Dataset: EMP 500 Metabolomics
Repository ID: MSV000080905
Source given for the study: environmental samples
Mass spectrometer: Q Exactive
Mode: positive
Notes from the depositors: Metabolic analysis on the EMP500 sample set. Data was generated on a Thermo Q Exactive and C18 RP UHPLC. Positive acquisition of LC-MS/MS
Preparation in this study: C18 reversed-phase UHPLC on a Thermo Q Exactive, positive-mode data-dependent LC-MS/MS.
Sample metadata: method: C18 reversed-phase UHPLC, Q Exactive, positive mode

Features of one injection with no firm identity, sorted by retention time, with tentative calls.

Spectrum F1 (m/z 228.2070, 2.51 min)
intense (33-100%)	72.0811 [C4H10N+] 156.1385 [C9H18NO+ (loss of C3H8N2)] 183.1493 [C10H19N2O+ (loss of C2H7N)] 186.1026
moderate (8-33%)	70.0655 [C4H8N+] 201.1133 209.0809 210.0836 211.0967
faint (0-8%)	57.0704 [C4H9+] 86.0968 [C5H12N+] 111.0803 [C7H11O+] 116.0705 135.0440 136.0757 153.0911 167.1065 169.0859 178.0853 195.1020
ID: The ion is C12H26N3O+. This scan alone may not settle the call.

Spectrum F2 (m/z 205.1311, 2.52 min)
intense (33-100%)	178.1204 [C9H17NNaO+ (loss of HCN)] 205.1315 [C10H18N2NaO+ (precursor)]
moderate (8-33%)	146.0601
faint (0-8%)	56.9653 60.0449 [C2H6NO+] 73.0288 97.0285 126.0552 138.0551 145.1012 160.0754 188.0706
ID: Best ion formula, uncertain: C10H18N2NaO+.

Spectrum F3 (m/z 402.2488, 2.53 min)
intense (33-100%)	86.0965 150.0913 [C9H12NO+] 168.1020 [C9H14NO2+] 263.1389 352.2122 [C19H30NO5+ (loss of CH6O2)]
moderate (8-33%)	70.0655 72.0811 83.0857 [C6H11+] 120.0807 126.0914 132.0811 133.0647 [C9H9O+] 151.0755 [C9H11O2+] 169.0860 [C9H13O3+] 184.1336 [C10H18NO2+] 203.1174 277.1548 303.1699 334.2014 [C19H28NO4+ (loss of CH8O3)] 353.2156 370.2230 [C19H32NO6+ (loss of CH4O)] 384.2381 [C20H34NO6+ (loss of H2O)]
ID: Best ion formula, uncertain: C20H36NO7+. This scan alone may not settle the call.

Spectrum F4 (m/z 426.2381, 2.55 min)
intense (33-100%)	86.0965 [C5H12N+] 120.0808 [C8H10N+] 233.1649 [C14H21N2O+]
moderate (8-33%)	233.1298 261.1594 [C15H21N2O2+] 302.1375 [C17H20NO4+]
faint (0-8%)	146.0964 [C10H12N+] 166.0864 [C9H12NO2+] 267.1492 [C17H19N2O+] 286.1068 [C16H16NO4+]
ID: Tentatively Leu-Phe-Phe, CC(C)CC(N)C(=O)NC(Cc1ccccc1)C(=O)NC(Cc1ccccc1)C(=O)O or a related isomer (C24H31N3O4, [M+H]+). Class: Polypeptides.
Candidates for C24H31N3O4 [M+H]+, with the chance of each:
0.25 Phe-Leu-Phe, CC(C)CC(NC(=O)C(N)Cc1ccccc1)C(=O)NC(Cc1ccccc1)C(=O)O
0.14 Leu-Phe-Phe, CC(C)CC(N)C(=O)NC(Cc1ccccc1)C(=O)NC(Cc1ccccc1)C(=O)O
0.04 Phe-Phe-Leu, CC(C)CC(NC(=O)C(Cc1ccccc1)NC(=O)C(N)Cc1ccccc1)C(=O)O
0.03 Phe-Ile-Phe, CCC(C)C(NC(=O)C(N)Cc1ccccc1)C(=O)NC(Cc1ccccc1)C(=O)O
0.54 something else

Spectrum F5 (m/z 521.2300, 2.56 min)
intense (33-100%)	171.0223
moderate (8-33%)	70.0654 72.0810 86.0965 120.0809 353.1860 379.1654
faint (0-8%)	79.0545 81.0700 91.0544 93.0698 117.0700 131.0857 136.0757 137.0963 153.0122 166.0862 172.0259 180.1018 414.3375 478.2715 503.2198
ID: By mass alone: 136.0757 C8H10NO+, 131.0857 C10H11+, 120.0809 C8H10N+, 93.0698 C7H9+, 91.0544 C7H7+, 86.0965 C5H12N+, 81.0700 C6H9+, 79.0545 C6H7+, 72.0810 C4H10N+, 70.0654 C4H8N+. Often a marker: 86.0965 (leucine or isoleucine immonium); isomers are possible. Ranked ion formulas (unconfirmed): C26H37N2O7S+, score 0.20.

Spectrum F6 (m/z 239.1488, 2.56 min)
intense (33-100%)	89.0598 [C4H9O2+ (piece *CCOCCO)] 133.0860 [C6H13O3+ (piece *CCOCCOCCO)]
moderate (8-33%)	73.0287 [C3H5O2+] 123.0439 [C7H7O2+] 179.1065
faint (0-8%)	57.0704 [C4H9+] 85.0649 [C5H9O+] 95.0492 [C6H7O+] 166.0864 177.1122 [C8H17O4+ (piece *CCOCCOCCOCCO)] 195.1229 [C8H19O5+ (loss of C2H4O)] 239.1490 [C10H23O6+ (precursor)]
ID: [M+H]+ of C10H22O6, probably pentaethylene glycol, OCCOCCOCCOCCOCCO. Class: Organooxygen compounds.
Candidates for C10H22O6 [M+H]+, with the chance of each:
0.76 pentaethylene glycol, OCCOCCOCCOCCOCCO
0.24 something else

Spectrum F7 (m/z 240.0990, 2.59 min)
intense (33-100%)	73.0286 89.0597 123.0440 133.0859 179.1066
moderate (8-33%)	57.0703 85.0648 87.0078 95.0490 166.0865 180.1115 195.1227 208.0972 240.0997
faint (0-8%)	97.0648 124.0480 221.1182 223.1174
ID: By mass alone: 133.0859 C6H13O3+, 89.0597 C4H9O2+, 87.0078 C3H3O3+, 85.0648 C5H9O+, 73.0286 C3H5O2+, 57.0703 C4H9+. Often a marker: 133.0859 (polyethylene glycol unit), 89.0597 (polyethylene glycol unit); isomers are possible. Ranked ion formulas (unconfirmed): C8H19NO5P+, score 0.49.

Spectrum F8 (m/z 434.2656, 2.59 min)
intense (33-100%)	70.0655 [C4H8N+] 86.0965 [C5H12N+] 89.0597 112.1121 [C7H14N+] 120.0808 [C8H10N+] 128.0708 [C6H10NO2+] 137.0599 [C8H9O2+] 146.0965 [C10H12N+] 162.0915 [C10H12NO+] 275.1389 [C15H19N2O3+] 275.1751 [C16H23N2O2+]
moderate (8-33%)	72.0810 [C4H10N+] 84.0809 [C5H10N+] 107.0492 [C7H7O+] 116.0706 [C5H10NO2+] 126.0916 [C7H12NO+] 133.0859 180.1022 [C10H14NO2+] 204.0637 225.1958 [C13H25N2O+] 303.1338 [C16H19N2O4+] 434.2683 [C23H36N3O5+ (precursor)]
ID: Best ion formula, uncertain: C23H36N3O5+. This scan alone may not settle the call.

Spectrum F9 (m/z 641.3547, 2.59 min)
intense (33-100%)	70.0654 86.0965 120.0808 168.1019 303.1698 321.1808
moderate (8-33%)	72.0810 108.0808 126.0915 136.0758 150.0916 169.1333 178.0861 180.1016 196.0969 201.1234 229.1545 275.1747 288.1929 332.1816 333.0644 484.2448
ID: Possibly a dimer of the ion at 321.1808. By mass alone: 150.0916 C9H12NO+, 136.0758 C8H10NO+, 126.0915 C7H12NO+, 120.0808 C8H10N+, 108.0808 C7H10N+, 86.0965 C5H12N+, 72.0810 C4H10N+, 70.0654 C4H8N+. Often a marker: 136.0758 (tyrosine immonium), 120.0808 (phenylalanine immonium), 86.0965 (leucine or isoleucine immonium); isomers are possible.

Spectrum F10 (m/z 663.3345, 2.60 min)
intense (33-100%)	86.0965 [C5H12N+] 311.0801 343.1628
moderate (8-33%)	70.0654 [C4H8N+] 72.0810 [C4H10N+] 120.0808 [C8H10N+] 156.0115 156.0769 [C6H10N3O2+] 159.0918 [C10H11N2+] 180.1014 [C10H14NO2+] 312.0822
faint (0-8%)	84.0445 [C4H6NO+] 84.0811 [C5H10N+] 108.0444 [C6H6NO+] 129.1020 [C6H13N2O+] 130.0653 [C9H8N+] 136.0759 [C8H10NO+] 187.0869 [C11H11N2O+] 218.0233 289.1545 [C16H21N2O3+]
ID: Best ion formula, uncertain: C34H48N4NaO8+. This ion alone may not settle the call.

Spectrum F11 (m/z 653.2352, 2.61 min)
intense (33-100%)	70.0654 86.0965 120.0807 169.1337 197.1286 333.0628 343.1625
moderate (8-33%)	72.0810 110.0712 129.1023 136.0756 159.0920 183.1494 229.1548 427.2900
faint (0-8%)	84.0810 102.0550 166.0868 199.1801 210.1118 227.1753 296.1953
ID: By mass alone: 169.1337 C9H17N2O+, 159.0920 C10H11N2+, 129.1023 C6H13N2O+, 120.0807 C8H10N+, 110.0712 C5H8N3+, 102.0550 C4H8NO2+, 86.0965 C5H12N+, 84.0810 C5H10N+, 72.0810 C4H10N+, 70.0654 C4H8N+. Often a marker: 120.0807 (phenylalanine immonium), 86.0965 (leucine or isoleucine immonium), 70.0654 (proline immonium); isomers are possible.

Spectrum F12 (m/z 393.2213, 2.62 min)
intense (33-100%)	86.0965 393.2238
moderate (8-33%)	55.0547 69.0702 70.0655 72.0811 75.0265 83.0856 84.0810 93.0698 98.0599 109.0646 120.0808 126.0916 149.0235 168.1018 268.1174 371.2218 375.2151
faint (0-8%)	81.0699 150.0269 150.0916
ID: By mass alone: 150.0916 C9H12NO+, 126.0916 C7H12NO+, 120.0808 C8H10N+, 93.0698 C7H9+, 86.0965 C5H12N+, 84.0810 C5H10N+, 83.0856 C6H11+, 81.0699 C6H9+, 72.0811 C4H10N+, 70.0655 C4H8N+, 69.0702 C5H9+, 55.0547 C4H7+. Often a marker: 120.0808 (phenylalanine immonium), 86.0965 (leucine or isoleucine immonium), 84.0810 (lysine or pipecolate immonium); isomers are possible.

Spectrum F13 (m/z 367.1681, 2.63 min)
intense (33-100%)	98.0600 [C5H8NO+] 108.0807 [C7H10N+] 150.0913 [C9H12NO+] 168.1019 [C9H14NO2+] 178.0862 [C10H12NO2+]
moderate (8-33%)	75.0265 [C3H7S+] 136.0757 [C8H10NO+] 196.0967 [C10H14NO3+] 321.1627 [C17H25N2O2S+ (loss of CH2O2)] 349.1581 [C18H25N2O3S+ (loss of H2O)] 367.1685 [C18H27N2O4S+ (precursor)]
faint (0-8%)	169.1052 279.1519 [C15H23N2OS+ (loss of C3H4O3)] 339.1739 [C17H27N2O3S+ (loss of CO)]
ID: Best ion formula, uncertain: C18H27N2O4S+.

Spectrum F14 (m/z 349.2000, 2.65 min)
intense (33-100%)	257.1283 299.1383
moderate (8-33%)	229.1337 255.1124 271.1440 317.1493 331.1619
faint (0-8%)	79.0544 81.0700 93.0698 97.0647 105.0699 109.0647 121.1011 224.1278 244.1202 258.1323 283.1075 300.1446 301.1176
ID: The ion is C20H29O5+. This scan alone may not settle the call. Some main peaks are unassigned, so the spectrum may be mixed.

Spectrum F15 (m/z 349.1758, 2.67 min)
intense (33-100%)	257.1284 [C15H17N2O2+ (loss of C3H8O3)] 299.1385 [C17H19N2O3+ (loss of CH6O2)]
moderate (8-33%)	93.0698 [C7H9+] 109.0647 [C7H9O+] 224.1282 [C12H18NO3+] 229.1341 [C14H17N2O+] 255.1129 [C15H15N2O2+ (loss of C3H10O3)] 258.1327 271.1444 [C16H19N2O2+ (loss of C2H6O3)] 301.1180 [C16H17N2O4+ (loss of C2H8O)] 317.1497 [C17H21N2O4+ (loss of CH4O)] 331.1610 349.1773 [C18H25N2O5+ (precursor)]
faint (0-8%)	79.0544 [C6H7+] 81.0701 [C6H9+] 105.0699 [C8H9+] 120.0810 [C8H10N+] 121.1013 [C9H13+] 241.0966 283.1077 [C16H15N2O3+ (loss of C2H10O2)] 300.1444 313.1793
ID: C18H25N2O5+; most likely C18H24N2O5 as [M+H]+. No structure assigned.

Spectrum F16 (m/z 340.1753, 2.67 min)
intense (33-100%)	83.0857 [C6H11+] 126.0914 [C7H12NO+]
moderate (8-33%)	55.0547 [C4H7+]
faint (0-8%)	81.0700 [C6H9+] 86.0966 [C5H12N+] 109.0649 [C7H9O+] 340.1766 [C17H26NO6+ (precursor)]
ID: Best ion formula, uncertain: C17H26NO6+.

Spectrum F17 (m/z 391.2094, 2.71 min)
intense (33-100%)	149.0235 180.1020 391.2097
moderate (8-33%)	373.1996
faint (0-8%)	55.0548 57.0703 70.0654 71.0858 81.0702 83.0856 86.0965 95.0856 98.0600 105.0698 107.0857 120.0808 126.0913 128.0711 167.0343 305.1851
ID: Losses from the precursor: H2O to 373.1996. By mass alone: 128.0711 C6H10NO2+, 120.0808 C8H10N+, 86.0965 C5H12N+, 71.0858 C5H11+, 70.0654 C4H8N+, 57.0703 C4H9+.

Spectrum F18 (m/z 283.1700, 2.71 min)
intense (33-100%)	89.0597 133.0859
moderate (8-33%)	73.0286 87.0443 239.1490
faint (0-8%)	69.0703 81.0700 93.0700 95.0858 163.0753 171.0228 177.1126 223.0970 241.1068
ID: By mass alone: 133.0859 C6H13O3+, 89.0597 C4H9O2+, 87.0443 C4H7O2+, 81.0700 C6H9+, 73.0286 C3H5O2+. Often a marker: 133.0859 (polyethylene glycol unit), 89.0597 (polyethylene glycol unit); isomers are possible.

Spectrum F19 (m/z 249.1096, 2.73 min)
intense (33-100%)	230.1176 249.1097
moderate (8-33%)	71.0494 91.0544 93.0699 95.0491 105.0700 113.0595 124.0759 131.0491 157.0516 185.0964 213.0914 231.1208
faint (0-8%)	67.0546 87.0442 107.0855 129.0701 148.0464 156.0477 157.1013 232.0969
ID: C12H18NaO4+; most likely C12H18O4 as [M+Na]+. No structure assigned.

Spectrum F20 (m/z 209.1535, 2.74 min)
intense (33-100%)	109.0648 [C7H9O+] 135.0805 [C9H11O+ (loss of C4H10O)] 153.0547
moderate (8-33%)	109.1012 [C8H13+] 123.0804 [C8H11O+ (loss of C5H10O)] 173.1326 [C13H17+ (loss of 2 H2O)] 191.1430 [C13H19O+ (loss of H2O)]
faint (0-8%)	71.0495 [C4H7O+] 84.9598 95.0856 [C7H11+] 107.0856 [C8H11+] 131.0856 [C10H11+ (loss of C3H10O2)] 149.0965 [C10H13O+ (loss of C3H8O)] 153.0908 [C9H13O2+ (loss of C4H8)] 163.1119 [C11H15O+ (loss of C2H6O)] 209.1518 [C13H21O2+ (precursor)]
ID: C13H21O2+; most likely C13H20O2 as [M+H]+. No structure assigned.

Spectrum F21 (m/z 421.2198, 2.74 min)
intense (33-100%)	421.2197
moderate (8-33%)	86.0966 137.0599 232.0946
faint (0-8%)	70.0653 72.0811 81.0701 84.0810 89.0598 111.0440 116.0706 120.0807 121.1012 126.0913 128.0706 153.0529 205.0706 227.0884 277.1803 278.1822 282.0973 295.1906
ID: By mass alone: 128.0706 C6H10NO2+, 126.0913 C7H12NO+, 121.1012 C9H13+, 120.0807 C8H10N+, 116.0706 C5H10NO2+, 89.0598 C4H9O2+, 86.0966 C5H12N+, 84.0810 C5H10N+, 81.0701 C6H9+, 72.0811 C4H10N+, 70.0653 C4H8N+. Often a marker: 120.0807 (phenylalanine immonium), 89.0598 (polyethylene glycol unit), 86.0966 (leucine or isoleucine immonium); isomers are possible.

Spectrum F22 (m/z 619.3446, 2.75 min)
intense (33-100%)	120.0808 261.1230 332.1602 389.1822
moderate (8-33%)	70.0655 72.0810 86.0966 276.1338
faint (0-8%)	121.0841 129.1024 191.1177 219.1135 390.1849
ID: By mass alone: 129.1024 C6H13N2O+, 120.0808 C8H10N+, 86.0966 C5H12N+, 72.0810 C4H10N+, 70.0655 C4H8N+. Often a marker: 120.0808 (phenylalanine immonium), 86.0966 (leucine or isoleucine immonium); isomers are possible.
